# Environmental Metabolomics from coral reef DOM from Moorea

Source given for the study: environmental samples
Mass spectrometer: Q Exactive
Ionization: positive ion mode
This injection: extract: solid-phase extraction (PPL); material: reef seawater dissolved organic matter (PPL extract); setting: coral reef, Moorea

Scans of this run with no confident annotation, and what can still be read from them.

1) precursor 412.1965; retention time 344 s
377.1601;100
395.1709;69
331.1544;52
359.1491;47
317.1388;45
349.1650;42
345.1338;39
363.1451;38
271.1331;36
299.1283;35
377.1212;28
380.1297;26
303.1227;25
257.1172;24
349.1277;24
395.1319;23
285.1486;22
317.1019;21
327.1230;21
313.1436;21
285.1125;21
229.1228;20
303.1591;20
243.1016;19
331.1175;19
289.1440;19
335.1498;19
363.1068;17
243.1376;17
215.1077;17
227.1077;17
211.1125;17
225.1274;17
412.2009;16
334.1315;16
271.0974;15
No annotation.

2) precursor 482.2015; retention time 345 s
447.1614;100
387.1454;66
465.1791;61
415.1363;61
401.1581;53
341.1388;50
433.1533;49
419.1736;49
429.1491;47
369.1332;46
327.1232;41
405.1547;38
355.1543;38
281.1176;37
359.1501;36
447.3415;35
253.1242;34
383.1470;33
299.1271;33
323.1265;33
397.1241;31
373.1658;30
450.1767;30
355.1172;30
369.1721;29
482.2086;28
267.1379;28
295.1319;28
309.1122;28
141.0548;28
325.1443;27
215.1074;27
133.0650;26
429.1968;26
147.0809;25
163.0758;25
Low-mass fragments fit 141.0548 C7H9O3+.

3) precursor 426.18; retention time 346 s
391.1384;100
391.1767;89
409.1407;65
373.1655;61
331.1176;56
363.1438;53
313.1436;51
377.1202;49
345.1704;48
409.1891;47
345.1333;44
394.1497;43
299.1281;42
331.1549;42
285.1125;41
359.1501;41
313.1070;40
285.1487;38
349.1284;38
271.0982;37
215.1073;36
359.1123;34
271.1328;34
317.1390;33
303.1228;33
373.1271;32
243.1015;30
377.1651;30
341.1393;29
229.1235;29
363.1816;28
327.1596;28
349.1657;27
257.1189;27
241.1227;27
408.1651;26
No confident match or formula.

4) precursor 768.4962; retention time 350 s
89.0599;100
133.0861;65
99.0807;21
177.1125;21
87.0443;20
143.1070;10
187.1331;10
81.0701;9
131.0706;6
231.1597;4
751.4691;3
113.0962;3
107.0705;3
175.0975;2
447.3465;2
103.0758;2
Low-mass fragments fit 143.1070 C8H15O2+, 133.0861 C6H13O3+, 131.0706 C6H11O3+, 99.0807 C6H11O+, 89.0599 C4H9O2+, 87.0443 C4H7O2+, 81.0701 C6H9+. Possible markers: 133.0861 (polyethylene glycol unit), 89.0599 (polyethylene glycol unit).

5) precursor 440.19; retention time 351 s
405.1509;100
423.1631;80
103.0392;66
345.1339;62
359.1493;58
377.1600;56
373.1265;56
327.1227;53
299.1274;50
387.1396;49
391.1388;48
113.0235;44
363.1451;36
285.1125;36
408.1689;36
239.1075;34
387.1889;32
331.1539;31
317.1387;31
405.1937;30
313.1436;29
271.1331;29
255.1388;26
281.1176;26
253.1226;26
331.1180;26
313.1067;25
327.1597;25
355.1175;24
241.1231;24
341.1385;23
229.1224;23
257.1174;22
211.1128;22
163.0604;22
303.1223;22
Low-mass fragments fit 163.0604 C6H11O5+, 113.0235 C5H5O3+, 103.0392 C4H7O3+. Possible markers: 163.0604 (hexose oxonium).

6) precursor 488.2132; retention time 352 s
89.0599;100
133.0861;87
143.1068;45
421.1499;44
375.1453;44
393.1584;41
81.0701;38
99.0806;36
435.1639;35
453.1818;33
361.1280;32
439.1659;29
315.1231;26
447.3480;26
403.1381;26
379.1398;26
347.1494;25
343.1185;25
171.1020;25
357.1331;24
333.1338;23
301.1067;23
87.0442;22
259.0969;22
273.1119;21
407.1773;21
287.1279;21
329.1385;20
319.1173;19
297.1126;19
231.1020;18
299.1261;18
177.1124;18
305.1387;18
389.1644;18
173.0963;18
Low-mass fragments fit 171.1020 C9H15O3+, 143.1068 C8H15O2+, 133.0861 C6H13O3+, 99.0806 C6H11O+, 89.0599 C4H9O2+, 87.0442 C4H7O2+, 81.0701 C6H9+. Possible markers: 133.0861 (polyethylene glycol unit), 89.0599 (polyethylene glycol unit).

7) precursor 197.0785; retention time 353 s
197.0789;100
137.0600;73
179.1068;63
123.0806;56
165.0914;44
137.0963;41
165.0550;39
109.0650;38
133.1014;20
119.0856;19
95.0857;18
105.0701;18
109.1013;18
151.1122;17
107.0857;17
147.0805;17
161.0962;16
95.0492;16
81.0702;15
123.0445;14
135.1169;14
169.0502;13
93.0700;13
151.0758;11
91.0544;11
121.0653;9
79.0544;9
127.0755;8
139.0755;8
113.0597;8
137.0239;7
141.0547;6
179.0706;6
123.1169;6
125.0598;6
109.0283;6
Low-mass fragments fit 141.0547 C7H9O3+, 127.0755 C7H11O2+, 125.0598 C7H9O2+, 123.0445 C7H7O2+, 113.0597 C6H9O2+, 95.0857 C7H11+, 81.0702 C6H9+.

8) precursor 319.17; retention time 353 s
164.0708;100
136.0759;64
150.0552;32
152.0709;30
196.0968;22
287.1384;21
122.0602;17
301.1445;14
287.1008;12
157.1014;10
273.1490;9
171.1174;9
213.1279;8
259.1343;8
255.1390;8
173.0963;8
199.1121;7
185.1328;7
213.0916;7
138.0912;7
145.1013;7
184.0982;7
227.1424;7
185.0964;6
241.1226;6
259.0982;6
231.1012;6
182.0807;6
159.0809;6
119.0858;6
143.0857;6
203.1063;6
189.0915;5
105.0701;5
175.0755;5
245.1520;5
Low-mass fragments fit 171.1174 C13H15+, 157.1014 C12H13+, 145.1013 C11H13+, 143.0857 C11H11+, 138.0912 C8H12NO+, 119.0858 C9H11+, 105.0701 C8H9+.

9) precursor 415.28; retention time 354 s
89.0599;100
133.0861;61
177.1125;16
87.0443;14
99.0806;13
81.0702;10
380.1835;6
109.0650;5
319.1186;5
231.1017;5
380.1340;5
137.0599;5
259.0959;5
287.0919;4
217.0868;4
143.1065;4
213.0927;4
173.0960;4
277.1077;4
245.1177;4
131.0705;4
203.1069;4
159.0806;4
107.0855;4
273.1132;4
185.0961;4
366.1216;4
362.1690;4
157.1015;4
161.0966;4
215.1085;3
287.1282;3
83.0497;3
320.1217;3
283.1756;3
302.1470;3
Low-mass fragments fit 133.0861 C6H13O3+, 109.0650 C7H9O+, 99.0806 C6H11O+, 89.0599 C4H9O2+, 87.0443 C4H7O2+, 81.0702 C6H9+. Possible markers: 133.0861 (polyethylene glycol unit), 89.0599 (polyethylene glycol unit).

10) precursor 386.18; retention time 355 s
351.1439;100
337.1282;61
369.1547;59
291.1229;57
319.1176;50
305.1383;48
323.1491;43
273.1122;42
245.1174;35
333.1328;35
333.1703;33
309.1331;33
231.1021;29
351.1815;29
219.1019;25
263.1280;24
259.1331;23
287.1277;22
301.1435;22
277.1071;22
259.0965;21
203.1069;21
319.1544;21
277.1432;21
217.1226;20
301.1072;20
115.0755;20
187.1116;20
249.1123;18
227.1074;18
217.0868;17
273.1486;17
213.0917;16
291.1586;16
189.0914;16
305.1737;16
Low-mass fragments fit 115.0755 C6H11O2+.

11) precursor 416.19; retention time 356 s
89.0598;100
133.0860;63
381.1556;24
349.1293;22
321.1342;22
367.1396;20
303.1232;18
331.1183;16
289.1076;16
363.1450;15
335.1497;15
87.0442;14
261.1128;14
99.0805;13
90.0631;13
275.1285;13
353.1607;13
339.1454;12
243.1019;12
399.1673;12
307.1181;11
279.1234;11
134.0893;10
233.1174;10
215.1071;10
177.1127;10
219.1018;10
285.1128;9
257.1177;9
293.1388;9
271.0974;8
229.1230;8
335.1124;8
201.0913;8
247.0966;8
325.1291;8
Low-mass fragments fit 133.0860 C6H13O3+, 99.0805 C6H11O+, 89.0598 C4H9O2+, 87.0442 C4H7O2+. Possible markers: 133.0860 (polyethylene glycol unit), 89.0598 (polyethylene glycol unit).

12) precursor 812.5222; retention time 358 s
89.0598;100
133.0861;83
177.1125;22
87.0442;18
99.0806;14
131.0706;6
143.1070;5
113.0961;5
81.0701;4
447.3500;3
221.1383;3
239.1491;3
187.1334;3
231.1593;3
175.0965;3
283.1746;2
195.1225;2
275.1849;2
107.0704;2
Low-mass fragments fit 133.0861 C6H13O3+, 131.0706 C6H11O3+, 99.0806 C6H11O+, 89.0598 C4H9O2+, 87.0442 C4H7O2+. Possible markers: 133.0861 (polyethylene glycol unit), 89.0598 (polyethylene glycol unit).

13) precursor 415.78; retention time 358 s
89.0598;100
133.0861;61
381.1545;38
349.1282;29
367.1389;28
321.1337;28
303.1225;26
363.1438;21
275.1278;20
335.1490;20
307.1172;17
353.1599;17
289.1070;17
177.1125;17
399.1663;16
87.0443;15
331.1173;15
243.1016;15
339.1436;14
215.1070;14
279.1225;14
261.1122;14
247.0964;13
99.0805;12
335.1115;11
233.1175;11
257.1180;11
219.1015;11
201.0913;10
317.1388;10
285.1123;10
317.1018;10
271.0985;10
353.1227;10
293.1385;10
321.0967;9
Low-mass fragments fit 133.0861 C6H13O3+, 99.0805 C6H11O+, 89.0598 C4H9O2+, 87.0443 C4H7O2+. Possible markers: 133.0861 (polyethylene glycol unit), 89.0598 (polyethylene glycol unit).

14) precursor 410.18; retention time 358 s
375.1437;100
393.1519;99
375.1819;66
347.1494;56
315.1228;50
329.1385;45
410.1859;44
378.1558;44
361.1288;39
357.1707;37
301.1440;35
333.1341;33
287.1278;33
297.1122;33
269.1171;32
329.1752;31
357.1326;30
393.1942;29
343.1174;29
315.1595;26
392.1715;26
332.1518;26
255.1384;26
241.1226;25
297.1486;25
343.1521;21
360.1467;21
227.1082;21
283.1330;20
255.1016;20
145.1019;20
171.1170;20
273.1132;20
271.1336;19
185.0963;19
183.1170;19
Low-mass fragments fit 171.1170 C13H15+.

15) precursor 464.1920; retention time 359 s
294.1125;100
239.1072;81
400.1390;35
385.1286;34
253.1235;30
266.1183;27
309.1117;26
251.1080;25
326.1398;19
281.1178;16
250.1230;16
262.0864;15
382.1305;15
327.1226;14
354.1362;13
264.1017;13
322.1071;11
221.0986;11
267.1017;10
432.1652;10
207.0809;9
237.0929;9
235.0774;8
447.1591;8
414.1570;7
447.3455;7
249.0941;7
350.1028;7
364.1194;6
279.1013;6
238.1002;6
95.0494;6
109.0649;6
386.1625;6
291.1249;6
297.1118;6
Low-mass fragments fit 109.0649 C7H9O+, 95.0494 C6H7O+.

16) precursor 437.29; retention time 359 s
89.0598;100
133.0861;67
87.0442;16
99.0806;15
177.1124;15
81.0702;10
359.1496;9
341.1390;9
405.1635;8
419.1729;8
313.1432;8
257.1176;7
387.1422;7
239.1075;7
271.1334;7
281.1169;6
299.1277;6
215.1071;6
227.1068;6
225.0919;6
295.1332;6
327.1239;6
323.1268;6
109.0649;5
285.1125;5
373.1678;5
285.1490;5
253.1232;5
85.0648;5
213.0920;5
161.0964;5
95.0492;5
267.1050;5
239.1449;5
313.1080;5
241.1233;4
Low-mass fragments fit 133.0861 C6H13O3+, 109.0649 C7H9O+, 99.0806 C6H11O+, 89.0598 C4H9O2+, 87.0442 C4H7O2+, 81.0702 C6H9+. Possible markers: 133.0861 (polyethylene glycol unit), 89.0598 (polyethylene glycol unit).
